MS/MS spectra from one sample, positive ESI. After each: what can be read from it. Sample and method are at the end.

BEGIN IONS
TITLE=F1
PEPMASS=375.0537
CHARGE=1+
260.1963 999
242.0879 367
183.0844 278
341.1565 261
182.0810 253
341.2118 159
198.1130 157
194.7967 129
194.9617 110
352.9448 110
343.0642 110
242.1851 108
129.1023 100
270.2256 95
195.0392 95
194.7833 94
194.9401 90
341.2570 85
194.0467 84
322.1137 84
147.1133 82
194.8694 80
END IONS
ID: Ion formula probably C12H16NaO12+. This scan alone may not settle the call. Much of the strong signal is not assigned to this ion. Retention time: 78 s.

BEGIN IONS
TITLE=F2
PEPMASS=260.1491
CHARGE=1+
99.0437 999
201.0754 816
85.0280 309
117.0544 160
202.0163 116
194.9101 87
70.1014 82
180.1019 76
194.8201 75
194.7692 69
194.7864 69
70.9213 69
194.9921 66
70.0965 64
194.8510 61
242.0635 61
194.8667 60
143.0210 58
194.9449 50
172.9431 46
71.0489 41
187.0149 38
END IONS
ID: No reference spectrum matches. Formula: undetermined. Neutral losses: C3H9N to 201.0754. Retention time: 89 s.

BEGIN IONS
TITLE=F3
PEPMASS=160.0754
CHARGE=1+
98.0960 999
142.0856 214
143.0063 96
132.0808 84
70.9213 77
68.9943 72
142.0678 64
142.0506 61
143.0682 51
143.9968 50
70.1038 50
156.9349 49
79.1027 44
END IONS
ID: Ion formula probably C10H10NO+. Much of the strong signal is not assigned to this ion. Retention time: 103 s.

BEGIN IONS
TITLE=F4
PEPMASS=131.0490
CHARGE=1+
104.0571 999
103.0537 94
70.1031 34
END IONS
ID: Ion formula probably C9H7O+. Much of the strong signal is not assigned to this ion. Retention time: 128 s.

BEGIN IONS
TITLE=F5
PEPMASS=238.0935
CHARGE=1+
208.0824 999 C8H10N5O2+ (CH2O lost)
220.0826 536 C9H10N5O2+ (H2O lost)
165.0648 233 C8H9N2O2+ (CH3N3O lost)
194.8437 218
192.0650 160
194.9437 146
166.0726 133 C6H8N5O+ (C3H4O2 lost)
194.9016 124
178.0716 119 C7H8N5O+ (C2H4O2 lost)
143.0205 116
195.0232 114
194.9774 111
143.0091 106
194.7897 87
70.9216 86
END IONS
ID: Ion C9H12N5O3+, likely [M+H]+ of C9H11N5O3; structure open. Estimated probability 0.80. Retention time: 133 s.
Chance of each structure for C9H11N5O3 [M+H]+: Dyspropterin, CC(=O)C(=O)C1CNc2[nH]c(N)nc(=O)c2N1 (0.39) | Sepiapterin, CC(O)C(=O)C1=Nc2c([nH]c(N)nc2=O)NC1 (0.13) | 3-(2-amino-8-methyl-6-oxo-1H-purin-9-yl)propanoic acid, Cc1nc2c(=O)[nH]c(N)nc2n1CCC(=O)O (0.06) | something else (0.42)

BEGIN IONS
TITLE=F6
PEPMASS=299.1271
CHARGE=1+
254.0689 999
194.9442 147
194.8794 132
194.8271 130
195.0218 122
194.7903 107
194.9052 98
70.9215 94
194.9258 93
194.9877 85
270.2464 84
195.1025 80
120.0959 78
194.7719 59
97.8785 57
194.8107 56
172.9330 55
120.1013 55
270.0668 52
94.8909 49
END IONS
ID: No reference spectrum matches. Formula: undetermined. Neutral losses: C2H7N to 254.0689. Retention time: 147 s.

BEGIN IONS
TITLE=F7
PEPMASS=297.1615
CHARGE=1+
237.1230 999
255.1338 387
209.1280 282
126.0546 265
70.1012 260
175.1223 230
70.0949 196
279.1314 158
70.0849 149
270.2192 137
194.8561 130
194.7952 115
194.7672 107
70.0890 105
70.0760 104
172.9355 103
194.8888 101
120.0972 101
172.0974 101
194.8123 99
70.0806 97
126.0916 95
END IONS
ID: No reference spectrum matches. Formula: undetermined. Retention time: 163 s.

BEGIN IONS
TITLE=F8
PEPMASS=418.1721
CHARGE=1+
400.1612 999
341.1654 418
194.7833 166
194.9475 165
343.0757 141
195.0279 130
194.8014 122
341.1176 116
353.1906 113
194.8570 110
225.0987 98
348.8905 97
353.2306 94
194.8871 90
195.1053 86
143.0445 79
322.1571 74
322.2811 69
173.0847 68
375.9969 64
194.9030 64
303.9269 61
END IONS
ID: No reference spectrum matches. Formula: undetermined. Neutral losses: H2O to 400.1612. Retention time: 184 s.

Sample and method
Species: Homo sapiens
Mass spectrometer: LTQ Orbitrap
Method: positive ionization, DDA, LTQ Orbitrap
Material: urine
Treatment: bilberry (Vaccinium myrtillus) supplement
Time: 24 h
Dataset: FBMN Bilberry Blueberry Intervention Human Trial Urine
Keywords: Metabolomics, Clinical trial, Human Urine, High Resolution LC-MS
